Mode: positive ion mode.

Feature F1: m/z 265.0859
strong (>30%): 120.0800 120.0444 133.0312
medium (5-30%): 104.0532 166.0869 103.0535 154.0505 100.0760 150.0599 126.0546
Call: Tentative composition C9H17N2O5S+. The call may need more than this one scan. Confidence 0.61. RT = 0.5 min.
Peak assignments: 166.0869 = C9H12NO2+ (loss of H5NO3S); 154.0505 = C7H8NO3+; 133.0312 = C5H9O2S+; 126.0546 = C6H8NO2+; 120.0800 = C8H10N+; 120.0444 = C7H6NO+; 104.0532 = C4H10NS+; 103.0535 = C8H7+; 100.0760 = C5H10NO+

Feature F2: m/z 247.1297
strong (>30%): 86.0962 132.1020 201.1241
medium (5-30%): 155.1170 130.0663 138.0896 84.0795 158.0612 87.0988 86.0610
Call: Ion C10H19N2O5+, likely [M+H]+ of C10H18N2O5; structure open. Class: Carboxylic acids and derivatives. Confidence 0.81. RT = 0.7 min.
Peak assignments: 201.1241 = C9H17N2O3+ (loss of CH2O2); 155.1170 = C8H15N2O+ (loss of C2H4O4); 132.1020 = C6H14NO2+; 86.0962 = C5H12N+

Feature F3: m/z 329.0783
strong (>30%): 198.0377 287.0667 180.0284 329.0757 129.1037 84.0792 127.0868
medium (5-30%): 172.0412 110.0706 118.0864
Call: Tentative composition C11H18N2NaO6S+. Another ion of the same compound would help confirm this. Confidence 0.73. RT = 0.8 min.
Peak assignments: 329.0757 = C11H18N2NaO6S+ (precursor); 287.0667 = C9H16N2NaO5S+ (loss of C2H2O); 198.0377 = C6H9NNaO5+; 180.0284 = C8H6NO4+; 127.0868 = C6H11N2O+; 118.0864 = C5H12NO2+

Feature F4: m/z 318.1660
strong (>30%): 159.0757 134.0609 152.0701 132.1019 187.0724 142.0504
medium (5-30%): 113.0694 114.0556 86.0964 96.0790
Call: Tentative composition C13H24N3O6+. Confidence 0.80. RT = 0.9 min.
Peak assignments: 159.0757 = C6H11N2O3+; 152.0701 = C8H10NO2+; 142.0504 = C6H8NO3+; 134.0609 = C8H8NO+; 132.1019 = C6H14NO2+; 114.0556 = C5H8NO2+; 86.0964 = C5H12N+
Chance of each structure for C13H23N3O6 [M+H]+: Gly-Glu-Leu, CC(C)CC(NC(=O)C(CCC(=O)O)NC(=O)CN)C(=O)O 14%; Gly-Glu-Ile, CCC(C)C(NC(=O)C(CCC(=O)O)NC(=O)CN)C(=O)O 10%; Asp-Ala-Ile, CCC(C)C(NC(=O)C(C)NC(=O)C(N)CC(=O)O)C(=O)O 9%; other 67%

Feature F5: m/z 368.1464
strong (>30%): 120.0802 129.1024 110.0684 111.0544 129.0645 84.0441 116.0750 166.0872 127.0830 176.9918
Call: Low-mass fragments fit 129.1024 C6H13N2O+, 120.0802 C8H10N+, 111.0544 C5H7N2O+, 84.0441 C4H6NO+. Possible markers: 120.0802 (phenylalanine immonium), 84.0441 (glutamate or glutamine fragment). RT = 1.1 min

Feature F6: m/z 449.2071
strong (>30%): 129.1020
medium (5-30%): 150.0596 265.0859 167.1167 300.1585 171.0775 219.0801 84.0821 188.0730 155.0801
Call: Tentative composition C18H33N4O7S+. This scan alone may not settle the call. Confidence 0.72. RT = 1.1 min.
Peak assignments: 300.1585 = C10H26N3O5S+; 265.0859 = C9H17N2O5S+; 188.0730 = C8H14NO2S+; 167.1167 = C9H15N2O+; 129.1020 = C6H13N2O+

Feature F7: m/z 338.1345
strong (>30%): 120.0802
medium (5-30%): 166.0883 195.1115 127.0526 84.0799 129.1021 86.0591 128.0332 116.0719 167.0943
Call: Tentative composition C15H20N3O6+. Confidence 0.59. RT = 1.2 min.
Peak assignments: 195.1115 = C10H15N2O2+; 129.1021 = C6H13N2O+; 128.0332 = C5H6NO3+; 120.0802 = C8H10N+; 86.0591 = C4H8NO+; 84.0799 = C5H10N+
Chance of each structure for C15H19N3O6 [M+H]+: Asp-Gly-Phe, NC(CC(=O)O)C(=O)NCC(=O)NC(Cc1ccccc1)C(=O)O 14%; Gly-Asp-Phe, NCC(=O)NC(CC(=O)O)C(=O)NC(Cc1ccccc1)C(=O)O 6%; Gly-Phe-Asp, NCC(=O)NC(Cc1ccccc1)C(=O)NC(CC(=O)O)C(=O)O 6%; Phe-Gly-Asp, NC(Cc1ccccc1)C(=O)NCC(=O)NC(CC(=O)O)C(=O)O 5%; other 69%

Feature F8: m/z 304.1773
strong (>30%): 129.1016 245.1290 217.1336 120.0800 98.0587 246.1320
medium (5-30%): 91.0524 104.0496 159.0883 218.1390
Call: Tentative composition C15H22N5O2+. Confidence 0.58. RT = 1.3 min.
Peak assignments: 245.1290 = C14H17N2O2+ (loss of CH5N3); 217.1336 = C13H17N2O+ (loss of C2H5N3O); 159.0883 = C5H11N4O2+; 129.1016 = C6H13N2O+; 120.0800 = C8H10N+; 104.0496 = C7H6N+
Chance of each structure for C15H21N5O2 [M+H]+: N=C(N)NCCCC1NC(=O)C(Cc2ccccc2)NC1=O 48%; other 52%

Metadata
Listed for the study as a whole: Staphylococcus aureus, Staphylococcus haemolyticus, Acinetobacter pittii, Pantoea conspicua
Acquired on: maXis
Study design: Bacterial isolates from the International Space Station were extracted with 50% methanol and profiled by C18 LC-MS/MS in positive mode. The study pairs metabolomic data with metagenomes of each isolate. Runs include isolate samples, solvent and resuspension buffer blanks.
Preparation in this study: 50% MeOH extraction of bacterial isolates; C18 reversed-phase UHPLC, Bruker maXis Impact QTOF, positive mode LC-MS/MS, 5 uL injection.
Run details: material: bacterial isolate extract; method: C18 reversed phase, positive mode, maXis Impact; extract: 50% methanol
Project: Metabolome vs Metagenome Project
